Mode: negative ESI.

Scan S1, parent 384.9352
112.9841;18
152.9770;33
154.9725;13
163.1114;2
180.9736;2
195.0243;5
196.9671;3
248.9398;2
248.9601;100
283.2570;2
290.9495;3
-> Reads as inorganic or metal-containing ion. Estimated probability 0.80. RT 33.5 min. CE 21.5.

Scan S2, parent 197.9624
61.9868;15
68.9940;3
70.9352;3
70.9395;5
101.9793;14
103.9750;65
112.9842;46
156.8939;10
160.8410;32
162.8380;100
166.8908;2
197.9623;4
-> Reads as inorganic or metal-containing ion. Estimated probability 0.80. The spectrum may be mixed. RT 33.5 min. CE 21.5.

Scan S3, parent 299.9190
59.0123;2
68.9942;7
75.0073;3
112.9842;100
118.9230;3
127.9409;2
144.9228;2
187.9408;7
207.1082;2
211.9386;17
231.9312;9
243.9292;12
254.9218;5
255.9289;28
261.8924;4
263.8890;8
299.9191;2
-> Reads as inorganic or metal-containing ion. Estimated probability 0.80. RT 33.5 min. CE 21.5.

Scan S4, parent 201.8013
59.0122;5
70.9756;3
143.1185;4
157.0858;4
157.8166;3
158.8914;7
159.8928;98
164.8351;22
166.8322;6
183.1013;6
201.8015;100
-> Reads as inorganic or metal-containing ion. Estimated probability 0.80. The spectrum may be mixed. RT 33.5 min. CE 21.5.

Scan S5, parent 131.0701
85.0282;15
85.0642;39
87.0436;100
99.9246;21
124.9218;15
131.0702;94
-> Precursor loses CH2O2 to 85.0642. The spectrum may be mixed. RT 33.5 min. CE 21.5.

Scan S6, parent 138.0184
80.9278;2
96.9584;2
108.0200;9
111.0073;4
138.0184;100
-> Reads as inorganic or metal-containing ion. A better scan would help confirm this. Estimated probability 0.78. RT 33.6 min. CE 21.5.

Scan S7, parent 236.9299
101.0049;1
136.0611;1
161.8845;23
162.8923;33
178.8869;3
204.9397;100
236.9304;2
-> Reads as inorganic or metal-containing ion. Estimated probability 0.80. RT 33.6 min. CE 21.5.

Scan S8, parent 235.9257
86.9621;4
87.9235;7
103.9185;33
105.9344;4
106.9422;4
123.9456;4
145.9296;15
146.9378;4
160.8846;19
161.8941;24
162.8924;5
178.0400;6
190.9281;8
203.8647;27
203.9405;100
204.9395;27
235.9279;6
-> Reads as inorganic or metal-containing ion. Estimated probability 0.80. RT 33.6 min. CE 21.5.

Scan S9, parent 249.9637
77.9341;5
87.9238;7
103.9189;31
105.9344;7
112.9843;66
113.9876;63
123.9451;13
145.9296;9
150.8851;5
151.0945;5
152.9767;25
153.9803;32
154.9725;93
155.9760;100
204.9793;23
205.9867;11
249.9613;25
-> Reads as inorganic or metal-containing ion. Estimated probability 0.80. The spectrum may be mixed. RT 33.6 min. CE 21.5.

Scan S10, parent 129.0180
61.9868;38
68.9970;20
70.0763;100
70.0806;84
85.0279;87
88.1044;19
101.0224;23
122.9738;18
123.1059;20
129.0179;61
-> Reads as inorganic or metal-containing ion. A better scan would help confirm this. Estimated probability 0.78. The spectrum may be mixed. RT 33.6 min. CE 21.5.

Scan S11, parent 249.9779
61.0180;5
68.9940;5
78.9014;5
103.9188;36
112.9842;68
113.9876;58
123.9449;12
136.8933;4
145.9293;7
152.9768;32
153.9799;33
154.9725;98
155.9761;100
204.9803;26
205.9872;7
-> Reads as inorganic or metal-containing ion. Estimated probability 0.80. The spectrum may be mixed. RT 33.6 min. CE 21.5.

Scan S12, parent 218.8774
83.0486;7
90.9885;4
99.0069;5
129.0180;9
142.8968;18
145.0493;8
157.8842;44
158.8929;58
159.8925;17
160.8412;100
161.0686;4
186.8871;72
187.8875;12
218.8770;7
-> Reads as inorganic or metal-containing ion. Estimated probability 0.80. RT 33.6 min. CE 21.5.

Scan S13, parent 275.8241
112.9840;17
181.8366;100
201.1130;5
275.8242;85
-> Reads as inorganic or metal-containing ion. A better scan would help confirm this. Estimated probability 0.78. RT 33.6 min. CE 21.5.

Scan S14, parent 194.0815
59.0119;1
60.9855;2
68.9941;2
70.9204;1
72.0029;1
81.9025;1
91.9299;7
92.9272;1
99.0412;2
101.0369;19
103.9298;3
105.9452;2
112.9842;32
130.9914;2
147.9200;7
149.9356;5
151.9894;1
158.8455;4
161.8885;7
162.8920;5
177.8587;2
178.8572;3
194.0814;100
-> Reads as inorganic or metal-containing ion. A better scan would help confirm this. Estimated probability 0.78. RT 33.6 min. CE 21.5.

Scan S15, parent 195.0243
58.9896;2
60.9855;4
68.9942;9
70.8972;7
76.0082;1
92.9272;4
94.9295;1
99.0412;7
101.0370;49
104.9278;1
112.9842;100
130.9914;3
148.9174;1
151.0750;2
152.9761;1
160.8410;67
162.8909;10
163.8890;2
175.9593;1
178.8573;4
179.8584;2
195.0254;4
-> Reads as inorganic or metal-containing ion. Estimated probability 0.80. The spectrum may be mixed. RT 33.6 min. CE 21.5.

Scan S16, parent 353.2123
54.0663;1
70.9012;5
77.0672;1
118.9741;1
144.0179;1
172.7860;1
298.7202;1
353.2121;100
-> Ion formula probably C23H29O3-. A better scan would help confirm this. RT 33.6 min. CE 21.5.

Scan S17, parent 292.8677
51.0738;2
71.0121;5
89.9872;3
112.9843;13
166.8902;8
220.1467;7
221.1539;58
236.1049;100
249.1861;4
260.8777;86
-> Reads as inorganic or metal-containing ion. A better scan would help confirm this. Estimated probability 0.78. The spectrum may be mixed. RT 33.6 min. CE 21.5.

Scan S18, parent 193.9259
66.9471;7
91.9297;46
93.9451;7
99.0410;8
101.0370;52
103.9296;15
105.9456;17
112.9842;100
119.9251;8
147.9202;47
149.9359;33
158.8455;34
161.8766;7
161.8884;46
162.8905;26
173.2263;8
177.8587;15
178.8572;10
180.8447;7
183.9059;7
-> Reads as inorganic or metal-containing ion. Estimated probability 0.80. The spectrum may be mixed. RT 33.6 min. CE 21.5.

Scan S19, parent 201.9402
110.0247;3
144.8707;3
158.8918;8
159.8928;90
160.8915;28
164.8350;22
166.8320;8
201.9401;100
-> Reads as inorganic or metal-containing ion. Estimated probability 0.80. RT 33.6 min. CE 21.5.

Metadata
Sample origin: Solanum lycopersicum
MS platform: Thermo Q Exactive Plus Orbitrap
Strain: Moneymaker
Treatment: hypoxia (48 h waterlogging)
Material: roots
Method: C30 reversed phase, negative mode
Extract: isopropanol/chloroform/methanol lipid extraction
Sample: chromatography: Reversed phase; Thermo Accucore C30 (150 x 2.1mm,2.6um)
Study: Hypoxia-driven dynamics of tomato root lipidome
